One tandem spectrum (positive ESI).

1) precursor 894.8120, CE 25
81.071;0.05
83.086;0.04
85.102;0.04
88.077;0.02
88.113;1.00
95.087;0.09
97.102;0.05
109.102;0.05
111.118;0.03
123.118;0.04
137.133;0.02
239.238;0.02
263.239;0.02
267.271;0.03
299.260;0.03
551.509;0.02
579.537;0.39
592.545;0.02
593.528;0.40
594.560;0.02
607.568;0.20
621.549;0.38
By mass alone: 109.102 C8H13+, 97.102 C7H13+, 95.087 C7H11+, 88.113 C5H14N+. The spectrum may be mixed. Observed at 1115 s.

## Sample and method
Sample origin: Mus musculus
Mass spectrometer: Thermo Q Exactive Plus Orbitrap
Treatment: normal diet
Material: liver
Method: positive mode, reversed phase C18
Time: 16 weeks
Genotype: LBP overexpression knock-in (LBP KI/KI)
Run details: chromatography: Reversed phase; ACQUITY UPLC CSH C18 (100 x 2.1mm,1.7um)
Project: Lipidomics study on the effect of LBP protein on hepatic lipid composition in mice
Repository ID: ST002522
